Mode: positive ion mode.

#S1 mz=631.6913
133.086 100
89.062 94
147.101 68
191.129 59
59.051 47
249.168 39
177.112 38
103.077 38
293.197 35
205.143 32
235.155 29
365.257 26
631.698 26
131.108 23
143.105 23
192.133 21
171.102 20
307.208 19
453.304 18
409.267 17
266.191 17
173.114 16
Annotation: By mass alone: 131.108 C7H15O2+. Retention 407 s.

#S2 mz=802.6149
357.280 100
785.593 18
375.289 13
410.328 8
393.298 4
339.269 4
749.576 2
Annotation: C48H84NO8+; most likely C48H80O8 as [M+NH4]+. No structure assigned. Confidence 0.76. Retention 411 s.
Assigned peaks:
- m/z 357.280 C24H37O2+
- m/z 375.289 C24H39O3+
- m/z 410.328 C24H44NO4+
- m/z 785.593 C48H81O8+ loss of NH3

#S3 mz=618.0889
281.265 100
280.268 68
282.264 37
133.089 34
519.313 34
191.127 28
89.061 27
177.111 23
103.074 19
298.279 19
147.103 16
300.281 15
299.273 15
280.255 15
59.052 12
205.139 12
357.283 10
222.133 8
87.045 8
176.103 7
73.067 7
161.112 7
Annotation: By mass alone: 89.061 C4H9O2+, 87.045 C4H7O2+. Often a marker: 89.061 (polyethylene glycol unit); isomers are possible. Retention 412 s.

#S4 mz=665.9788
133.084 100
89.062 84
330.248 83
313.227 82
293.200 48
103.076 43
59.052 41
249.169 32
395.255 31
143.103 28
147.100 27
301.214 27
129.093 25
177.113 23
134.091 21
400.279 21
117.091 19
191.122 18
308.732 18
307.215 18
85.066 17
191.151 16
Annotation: By mass alone: 129.093 C7H13O2+, 85.066 C5H9O+. Retention 412 s.

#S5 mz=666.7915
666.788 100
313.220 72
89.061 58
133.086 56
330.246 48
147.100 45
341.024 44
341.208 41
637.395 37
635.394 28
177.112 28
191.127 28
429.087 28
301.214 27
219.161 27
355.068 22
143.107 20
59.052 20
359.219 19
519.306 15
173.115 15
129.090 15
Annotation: By mass alone: 89.061 C4H9O2+. Often a marker: 89.061 (polyethylene glycol unit); isomers are possible. Retention 412 s.

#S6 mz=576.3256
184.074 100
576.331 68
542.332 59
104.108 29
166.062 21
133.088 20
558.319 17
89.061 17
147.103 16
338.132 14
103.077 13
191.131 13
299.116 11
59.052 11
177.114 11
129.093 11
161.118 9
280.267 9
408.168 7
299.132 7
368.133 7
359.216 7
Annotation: Ion formula probably C28H51NO9P+. Confidence 0.54. Retention 413 s.
Assigned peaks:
- m/z 89.061 C4H9O2+
- m/z 103.077 C5H11O2+
- m/z 104.108 C5H14NO+
- m/z 129.093 C7H13O2+
- m/z 147.103 C7H15O3+
- m/z 161.118 C8H17O3+
- m/z 166.062 C5H13NO3P+
- m/z 177.114 C8H17O4+
- m/z 184.074 C5H15NO4P+
- m/z 280.267 C18H34NO+
- m/z 558.319 C28H49NO8P+ loss of H2O
- m/z 576.331 C28H51NO9P+ (precursor)

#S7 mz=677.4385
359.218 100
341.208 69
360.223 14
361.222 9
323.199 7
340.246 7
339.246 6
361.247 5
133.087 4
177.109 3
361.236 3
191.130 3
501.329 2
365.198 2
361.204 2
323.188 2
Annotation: Ion formula probably C40H62NaO7+. Confidence 0.52. Retention 414 s.
Assigned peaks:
- m/z 341.208 C20H30NaO3+
- m/z 359.218 C20H32NaO4+

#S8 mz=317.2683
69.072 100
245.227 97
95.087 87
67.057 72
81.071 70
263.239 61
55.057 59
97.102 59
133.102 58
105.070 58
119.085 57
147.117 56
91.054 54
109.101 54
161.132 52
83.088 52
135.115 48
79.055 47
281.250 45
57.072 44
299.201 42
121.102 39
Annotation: The ion is C18H37O4+. Confidence 1.00. Retention 415 s.
Assigned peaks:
- m/z 79.055 C6H7+
- m/z 81.071 C6H9+
- m/z 91.054 C7H7+
- m/z 95.087 C7H11+
- m/z 97.102 C7H13+
- m/z 105.070 C8H9+
- m/z 109.101 C8H13+
- m/z 119.085 C9H11+ loss of C9H26O4
- m/z 121.102 C9H13+ loss of C9H24O4
- m/z 133.102 C10H13+ loss of C8H24O4
- m/z 147.117 C11H15+ loss of C7H22O4
- m/z 161.132 C12H17+ loss of C6H20O4
- m/z 245.227 C18H29+ loss of H8O4
- m/z 263.239 C18H31O+ loss of 3 H2O
- m/z 281.250 C18H33O2+ loss of 2 H2O

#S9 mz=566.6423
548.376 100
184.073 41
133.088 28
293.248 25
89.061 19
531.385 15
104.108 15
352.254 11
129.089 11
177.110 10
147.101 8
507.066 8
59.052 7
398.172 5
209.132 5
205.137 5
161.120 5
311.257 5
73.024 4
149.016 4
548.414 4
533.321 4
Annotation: By mass alone: 104.108 C5H14NO+, 89.061 C4H9O2+. Often a marker: 89.061 (polyethylene glycol unit); isomers are possible. Retention 421 s.

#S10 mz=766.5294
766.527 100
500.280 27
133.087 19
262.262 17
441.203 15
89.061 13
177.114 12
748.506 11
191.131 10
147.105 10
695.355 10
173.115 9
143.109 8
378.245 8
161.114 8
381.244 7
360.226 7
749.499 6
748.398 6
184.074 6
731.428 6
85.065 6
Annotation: Ion formula probably C39H76NO13+. Retention 421 s.

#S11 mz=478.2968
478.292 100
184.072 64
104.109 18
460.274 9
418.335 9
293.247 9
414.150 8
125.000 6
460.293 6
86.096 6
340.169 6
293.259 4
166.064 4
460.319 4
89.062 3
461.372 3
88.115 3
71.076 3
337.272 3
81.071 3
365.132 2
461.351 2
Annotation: Ion formula probably C23H45NO7P+. The call may need more than this one scan. Retention 422 s.

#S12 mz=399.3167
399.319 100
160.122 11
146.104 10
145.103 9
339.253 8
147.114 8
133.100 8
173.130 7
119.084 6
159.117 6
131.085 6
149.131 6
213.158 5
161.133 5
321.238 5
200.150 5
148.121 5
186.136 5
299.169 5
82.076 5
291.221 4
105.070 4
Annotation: Ion formula probably C27H41O2+. What was isolated is the M+2 isotope of that ion. Retention 424 s.

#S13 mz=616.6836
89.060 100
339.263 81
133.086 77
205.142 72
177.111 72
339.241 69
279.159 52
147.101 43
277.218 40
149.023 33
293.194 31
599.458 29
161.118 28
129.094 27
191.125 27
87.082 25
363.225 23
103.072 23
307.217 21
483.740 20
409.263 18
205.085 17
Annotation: By mass alone: 89.060 C4H9O2+, 87.082 C5H11O+. Often a marker: 89.060 (polyethylene glycol unit); isomers are possible. Retention 426 s.

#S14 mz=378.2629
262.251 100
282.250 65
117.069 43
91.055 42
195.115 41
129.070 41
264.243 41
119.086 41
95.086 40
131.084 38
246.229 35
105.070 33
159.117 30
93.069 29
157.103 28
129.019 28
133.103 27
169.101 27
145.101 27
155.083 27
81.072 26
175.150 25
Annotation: The ion is C22H36NO4+. Confidence 0.99. Retention 426 s.
Assigned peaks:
- m/z 91.055 C7H7+
- m/z 93.069 C7H9+
- m/z 95.086 C7H11+
- m/z 105.070 C8H9+
- m/z 117.069 C9H9+
- m/z 119.086 C9H11+
- m/z 129.019 C5H5O4+
- m/z 129.070 C10H9+
- m/z 145.101 C11H13+
- m/z 157.103 C12H13+
- m/z 159.117 C12H15+
- m/z 169.101 C13H13+
- m/z 175.150 C13H19+

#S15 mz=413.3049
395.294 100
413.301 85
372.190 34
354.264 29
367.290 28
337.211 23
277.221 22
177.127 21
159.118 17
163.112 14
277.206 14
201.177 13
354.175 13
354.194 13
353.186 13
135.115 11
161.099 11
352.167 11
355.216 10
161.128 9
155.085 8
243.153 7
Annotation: Losses from the precursor: H2O to 395.294. By mass alone: 159.118 C12H15+. Retention 426 s.

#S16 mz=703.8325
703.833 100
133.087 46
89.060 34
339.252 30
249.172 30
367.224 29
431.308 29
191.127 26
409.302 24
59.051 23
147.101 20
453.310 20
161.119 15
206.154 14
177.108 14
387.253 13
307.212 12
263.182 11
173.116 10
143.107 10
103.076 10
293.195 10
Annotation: By mass alone: 89.060 C4H9O2+. Often a marker: 89.060 (polyethylene glycol unit); isomers are possible. Retention 427 s.

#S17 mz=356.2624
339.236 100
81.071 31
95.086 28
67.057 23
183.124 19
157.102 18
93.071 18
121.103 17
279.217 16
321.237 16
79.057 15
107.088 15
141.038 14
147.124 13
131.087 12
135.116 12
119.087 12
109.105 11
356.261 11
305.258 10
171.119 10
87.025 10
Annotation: Losses from the precursor: NH3 to 339.236. By mass alone: 157.102 C12H13+, 147.124 C5H15N4O+, 131.087 C10H11+, 121.103 C9H13+, 119.087 C9H11+, 95.086 C7H11+, 93.071 C7H9+, 81.071 C6H9+. Ranked ion formulas (unconfirmed): C20H38NO2S+, score 0.24. Retention 428 s.

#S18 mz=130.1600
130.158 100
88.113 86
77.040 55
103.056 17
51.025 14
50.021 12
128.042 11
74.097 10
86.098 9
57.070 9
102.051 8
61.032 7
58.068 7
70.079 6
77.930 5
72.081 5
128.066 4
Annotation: Ion formula probably C8H20N+. Retention 430 s.

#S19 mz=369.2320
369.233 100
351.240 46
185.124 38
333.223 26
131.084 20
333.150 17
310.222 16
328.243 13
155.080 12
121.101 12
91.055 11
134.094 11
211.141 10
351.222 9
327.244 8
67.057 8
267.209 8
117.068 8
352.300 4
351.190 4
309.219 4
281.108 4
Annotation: Losses from the precursor: H2O to 351.222. By mass alone: 91.055 C7H7+. Often a marker: 91.055 (benzyl or tropylium); isomers are possible. Retention 432 s.

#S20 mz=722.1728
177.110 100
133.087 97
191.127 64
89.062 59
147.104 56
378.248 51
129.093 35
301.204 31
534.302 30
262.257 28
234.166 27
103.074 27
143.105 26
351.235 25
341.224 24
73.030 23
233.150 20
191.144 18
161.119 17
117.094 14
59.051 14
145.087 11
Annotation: By mass alone: 73.030 C3H5O2+, 59.051 C3H7O+. Retention 432 s.

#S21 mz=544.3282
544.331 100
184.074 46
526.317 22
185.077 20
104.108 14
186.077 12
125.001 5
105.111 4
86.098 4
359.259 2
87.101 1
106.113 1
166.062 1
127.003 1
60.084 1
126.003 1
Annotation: Tentatively the lipid LPC 20:5 (C28H48NO7P, [M+H]+). What was isolated is the M+2 isotope of that ion. Confidence 0.69. Retention 437 s.

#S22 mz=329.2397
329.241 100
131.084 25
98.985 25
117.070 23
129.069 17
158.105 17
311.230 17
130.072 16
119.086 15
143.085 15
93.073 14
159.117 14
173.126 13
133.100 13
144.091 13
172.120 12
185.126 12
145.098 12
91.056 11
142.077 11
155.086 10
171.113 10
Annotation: Losses from the precursor: H2O to 311.230. By mass alone: 119.086 C9H11+. Retention 438 s.

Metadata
Organism or sample type: Homo sapiens
Instrument: Q-Tof Premier
Study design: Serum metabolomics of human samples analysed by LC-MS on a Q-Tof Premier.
Method: Q-Tof Premier
Material: serum
Dataset: serum metabolomics
